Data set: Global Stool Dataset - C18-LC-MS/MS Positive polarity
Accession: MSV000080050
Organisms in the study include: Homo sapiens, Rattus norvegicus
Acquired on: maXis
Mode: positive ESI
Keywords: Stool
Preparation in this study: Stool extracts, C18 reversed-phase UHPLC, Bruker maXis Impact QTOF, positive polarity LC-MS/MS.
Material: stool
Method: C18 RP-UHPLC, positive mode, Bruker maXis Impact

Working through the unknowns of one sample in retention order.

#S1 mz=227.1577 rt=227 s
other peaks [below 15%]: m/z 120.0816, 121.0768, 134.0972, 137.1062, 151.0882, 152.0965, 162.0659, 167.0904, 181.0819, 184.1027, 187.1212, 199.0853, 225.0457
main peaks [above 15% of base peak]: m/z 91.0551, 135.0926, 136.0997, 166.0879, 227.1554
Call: No confident formula. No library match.

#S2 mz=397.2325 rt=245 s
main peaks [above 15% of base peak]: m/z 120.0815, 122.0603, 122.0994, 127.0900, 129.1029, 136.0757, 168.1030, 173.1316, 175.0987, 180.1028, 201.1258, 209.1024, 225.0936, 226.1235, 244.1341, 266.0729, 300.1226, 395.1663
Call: Fragments with one fitting formula: 129.1029 C6H13N2O+, 120.0815 C8H10N+. No confident formula. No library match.

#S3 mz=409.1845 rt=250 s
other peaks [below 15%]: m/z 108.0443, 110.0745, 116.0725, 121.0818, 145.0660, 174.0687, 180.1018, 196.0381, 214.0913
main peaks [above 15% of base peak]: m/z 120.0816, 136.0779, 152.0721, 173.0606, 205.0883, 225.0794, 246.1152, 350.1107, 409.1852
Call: Precursor loses C3H9N to 350.1107. Fragments with one fitting formula: 120.0816 C8H10N+. No confident formula. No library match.

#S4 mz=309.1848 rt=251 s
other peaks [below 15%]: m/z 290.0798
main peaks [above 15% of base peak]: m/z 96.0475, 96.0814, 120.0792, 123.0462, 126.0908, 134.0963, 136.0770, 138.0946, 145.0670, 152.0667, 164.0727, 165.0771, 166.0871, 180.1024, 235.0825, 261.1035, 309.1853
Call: Fragments with one fitting formula: 134.0963 C9H12N+, 96.0814 C6H10N+. No confident formula. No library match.

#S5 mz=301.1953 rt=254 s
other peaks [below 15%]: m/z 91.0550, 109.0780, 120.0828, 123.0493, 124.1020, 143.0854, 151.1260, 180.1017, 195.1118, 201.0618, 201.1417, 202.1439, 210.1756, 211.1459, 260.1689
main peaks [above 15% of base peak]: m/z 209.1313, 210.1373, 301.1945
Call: Fragments with one fitting formula: 143.0854 C11H11+, 91.0550 C7H7+. Ranked ion formulas (unconfirmed): C15H29N2O2S+ 0.10. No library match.

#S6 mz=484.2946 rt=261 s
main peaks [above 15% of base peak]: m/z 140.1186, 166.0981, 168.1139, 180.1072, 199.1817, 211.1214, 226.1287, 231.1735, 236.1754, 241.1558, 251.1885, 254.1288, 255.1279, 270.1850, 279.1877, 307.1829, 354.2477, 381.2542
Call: No confident formula. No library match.

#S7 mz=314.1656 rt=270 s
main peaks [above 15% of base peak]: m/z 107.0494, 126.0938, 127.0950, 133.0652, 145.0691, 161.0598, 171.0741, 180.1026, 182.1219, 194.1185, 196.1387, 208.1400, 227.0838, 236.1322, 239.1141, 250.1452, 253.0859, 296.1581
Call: Precursor loses C5H8O4 to 182.1219. No confident formula. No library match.

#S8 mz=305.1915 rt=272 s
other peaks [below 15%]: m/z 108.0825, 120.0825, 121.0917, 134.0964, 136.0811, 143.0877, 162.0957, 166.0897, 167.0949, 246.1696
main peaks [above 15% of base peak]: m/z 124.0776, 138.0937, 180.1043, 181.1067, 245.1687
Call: Precursor loses C2H4O2 to 245.1687. No confident formula. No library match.
